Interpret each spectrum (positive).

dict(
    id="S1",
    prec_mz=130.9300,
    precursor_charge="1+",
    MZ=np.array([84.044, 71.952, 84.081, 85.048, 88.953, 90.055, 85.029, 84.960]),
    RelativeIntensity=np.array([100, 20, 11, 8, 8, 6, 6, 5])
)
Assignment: Formula: undetermined. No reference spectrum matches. It comes off at 0.2 min.

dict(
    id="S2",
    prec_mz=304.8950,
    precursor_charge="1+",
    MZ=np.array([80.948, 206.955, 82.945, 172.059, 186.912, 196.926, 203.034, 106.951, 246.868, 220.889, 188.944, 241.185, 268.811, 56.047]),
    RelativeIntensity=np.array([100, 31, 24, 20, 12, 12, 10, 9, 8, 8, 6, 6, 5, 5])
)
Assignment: Reads as inorganic or metal-containing ion. It comes off at 0.3 min.

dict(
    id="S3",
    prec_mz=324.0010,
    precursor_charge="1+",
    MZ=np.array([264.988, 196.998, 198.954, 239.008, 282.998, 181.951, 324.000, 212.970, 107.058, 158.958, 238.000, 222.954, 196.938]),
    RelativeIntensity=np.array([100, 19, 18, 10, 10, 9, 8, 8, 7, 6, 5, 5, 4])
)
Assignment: Tentative formulas, best first: C10H11ClF3KNO3+ (94% of fragment height). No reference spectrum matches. It comes off at 0.3 min.

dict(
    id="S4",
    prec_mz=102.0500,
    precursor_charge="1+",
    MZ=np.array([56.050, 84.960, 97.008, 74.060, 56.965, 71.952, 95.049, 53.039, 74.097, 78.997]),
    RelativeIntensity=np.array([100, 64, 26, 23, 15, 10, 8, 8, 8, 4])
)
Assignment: Formula: undetermined. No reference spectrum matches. It comes off at 0.5 min.

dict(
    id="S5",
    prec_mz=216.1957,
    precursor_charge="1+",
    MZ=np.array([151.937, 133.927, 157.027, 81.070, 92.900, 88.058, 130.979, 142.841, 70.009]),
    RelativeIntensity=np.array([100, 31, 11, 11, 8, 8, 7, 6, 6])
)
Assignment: Best ion formula, uncertain: C12H26NO2+. This ion alone may not settle the call. Much of the strong signal is not assigned to this ion. It comes off at 4.0 min.

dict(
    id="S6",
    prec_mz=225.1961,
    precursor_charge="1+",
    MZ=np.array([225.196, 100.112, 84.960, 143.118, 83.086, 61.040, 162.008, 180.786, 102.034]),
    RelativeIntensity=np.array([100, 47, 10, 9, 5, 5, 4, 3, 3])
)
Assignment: Likely Dicyclohexylurea, O=C(NC1CCCCC1)NC1CCCCC1 (C13H24N2O, [M+H]+). It comes off at 4.8 min.
Peak formulas, by exact mass: 83.086 C6H11+ | 100.112 C6H14N+ | 143.118 C7H15N2O+ (C6H10 lost) | 225.196 C13H25N2O+ (precursor)
Candidates for C13H24N2O [M+H]+, with the chance of each: Dicyclohexylurea, O=C(NC1CCCCC1)NC1CCCCC1: 0.89 | something else: 0.11

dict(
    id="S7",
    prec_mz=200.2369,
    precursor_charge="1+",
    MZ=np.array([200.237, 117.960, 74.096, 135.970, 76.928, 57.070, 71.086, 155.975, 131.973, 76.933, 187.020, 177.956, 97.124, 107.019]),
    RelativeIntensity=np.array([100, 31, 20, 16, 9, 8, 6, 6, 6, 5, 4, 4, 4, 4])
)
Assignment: The ion is C13H30N+. It comes off at 5.3 min.

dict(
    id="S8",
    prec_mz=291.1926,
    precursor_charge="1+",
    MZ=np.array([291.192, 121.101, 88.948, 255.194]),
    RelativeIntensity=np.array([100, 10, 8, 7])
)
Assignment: Best ion formula, uncertain: C16H28NaO3+. It comes off at 5.9 min.

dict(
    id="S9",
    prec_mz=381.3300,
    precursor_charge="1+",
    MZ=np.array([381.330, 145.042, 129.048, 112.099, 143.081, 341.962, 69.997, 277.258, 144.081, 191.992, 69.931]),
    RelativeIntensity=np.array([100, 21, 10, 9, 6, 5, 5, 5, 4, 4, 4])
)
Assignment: Formula: undetermined. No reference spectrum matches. It comes off at 7.5 min.

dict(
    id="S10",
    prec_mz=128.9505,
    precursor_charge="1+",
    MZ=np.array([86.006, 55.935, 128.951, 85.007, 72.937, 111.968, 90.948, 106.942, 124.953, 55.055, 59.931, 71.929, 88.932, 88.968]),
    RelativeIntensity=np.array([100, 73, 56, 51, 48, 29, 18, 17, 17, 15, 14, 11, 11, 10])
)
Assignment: Reads as inorganic or metal-containing ion. It comes off at 7.5 min.

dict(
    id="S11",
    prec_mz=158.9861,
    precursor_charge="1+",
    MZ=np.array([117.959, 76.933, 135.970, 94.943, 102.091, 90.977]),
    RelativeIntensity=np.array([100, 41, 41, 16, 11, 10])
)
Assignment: Reads as inorganic or metal-containing ion. It comes off at 8.0 min.

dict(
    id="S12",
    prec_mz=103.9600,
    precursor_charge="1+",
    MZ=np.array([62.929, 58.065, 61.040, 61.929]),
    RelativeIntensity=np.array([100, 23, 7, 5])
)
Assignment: Reads as inorganic or metal-containing ion. A better scan would help confirm this. It comes off at 8.5 min.

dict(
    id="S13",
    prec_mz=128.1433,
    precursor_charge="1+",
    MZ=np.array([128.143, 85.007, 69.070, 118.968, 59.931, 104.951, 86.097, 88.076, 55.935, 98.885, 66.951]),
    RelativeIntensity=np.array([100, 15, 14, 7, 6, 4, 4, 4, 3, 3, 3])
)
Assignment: C8H18N+; most likely C8H17N as [M+H]+. No structure assigned. It comes off at 8.6 min.

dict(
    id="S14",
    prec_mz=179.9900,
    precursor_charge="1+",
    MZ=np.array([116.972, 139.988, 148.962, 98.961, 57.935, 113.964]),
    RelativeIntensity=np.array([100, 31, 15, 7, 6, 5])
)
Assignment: Reads as inorganic or metal-containing ion. It comes off at 9.0 min.

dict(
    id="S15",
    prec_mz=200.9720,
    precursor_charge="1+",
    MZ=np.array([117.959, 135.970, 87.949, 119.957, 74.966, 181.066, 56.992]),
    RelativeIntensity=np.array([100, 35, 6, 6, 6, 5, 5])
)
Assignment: Reads as inorganic or metal-containing ion. It comes off at 9.1 min.

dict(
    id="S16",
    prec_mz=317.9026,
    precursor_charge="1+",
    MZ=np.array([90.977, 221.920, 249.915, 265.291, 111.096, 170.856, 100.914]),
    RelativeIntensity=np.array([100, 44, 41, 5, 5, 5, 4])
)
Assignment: Reads as inorganic or metal-containing ion. It comes off at 11.8 min.

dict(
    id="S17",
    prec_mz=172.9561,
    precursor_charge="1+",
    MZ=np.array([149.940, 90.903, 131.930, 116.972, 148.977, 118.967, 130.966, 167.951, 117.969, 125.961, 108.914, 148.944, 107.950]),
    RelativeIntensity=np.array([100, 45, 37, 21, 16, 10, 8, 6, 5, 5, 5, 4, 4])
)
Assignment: Reads as inorganic or metal-containing ion. It comes off at 11.8 min.

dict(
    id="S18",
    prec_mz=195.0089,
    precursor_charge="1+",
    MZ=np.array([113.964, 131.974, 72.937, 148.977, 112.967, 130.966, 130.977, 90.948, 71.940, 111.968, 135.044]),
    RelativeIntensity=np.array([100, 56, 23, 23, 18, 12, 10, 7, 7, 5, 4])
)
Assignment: Reads as inorganic or metal-containing ion. It comes off at 11.9 min.

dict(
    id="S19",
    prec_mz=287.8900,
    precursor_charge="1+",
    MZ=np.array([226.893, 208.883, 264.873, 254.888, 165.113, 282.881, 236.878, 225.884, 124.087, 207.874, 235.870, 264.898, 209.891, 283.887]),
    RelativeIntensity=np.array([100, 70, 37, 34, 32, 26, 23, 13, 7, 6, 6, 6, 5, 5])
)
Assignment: Reads as inorganic or metal-containing ion. It comes off at 11.9 min.

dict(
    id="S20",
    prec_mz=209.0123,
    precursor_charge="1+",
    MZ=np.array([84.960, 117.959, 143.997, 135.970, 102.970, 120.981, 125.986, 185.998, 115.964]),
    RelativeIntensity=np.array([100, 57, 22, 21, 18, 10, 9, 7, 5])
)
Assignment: Reads as inorganic or metal-containing ion. It comes off at 11.9 min.

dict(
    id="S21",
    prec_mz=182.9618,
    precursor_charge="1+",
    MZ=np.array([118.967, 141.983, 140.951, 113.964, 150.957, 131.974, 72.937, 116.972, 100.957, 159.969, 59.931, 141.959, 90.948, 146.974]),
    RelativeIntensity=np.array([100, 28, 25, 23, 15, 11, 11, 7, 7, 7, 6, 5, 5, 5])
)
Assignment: Reads as inorganic or metal-containing ion. It comes off at 11.9 min.

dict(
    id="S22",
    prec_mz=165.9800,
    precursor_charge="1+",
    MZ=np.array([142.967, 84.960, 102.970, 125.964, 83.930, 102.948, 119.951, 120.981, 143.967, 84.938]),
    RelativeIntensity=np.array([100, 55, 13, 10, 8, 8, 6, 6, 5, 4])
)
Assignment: Reads as inorganic or metal-containing ion. It comes off at 12.3 min.

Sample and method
Organism: Homo sapiens
Mass spectrometer: Q Exactive
Study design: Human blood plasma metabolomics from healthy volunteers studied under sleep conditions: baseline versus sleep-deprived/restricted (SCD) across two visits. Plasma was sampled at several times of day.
Material: blood plasma
Extract: methanol-water (4:1)
Time: Visit2
Method: C18 positive mode Q Exactive
Clinical group: healthy baseline
Sampling clock time: 8:05
Dataset: ONR Primary - Human-Plasma
MassIVE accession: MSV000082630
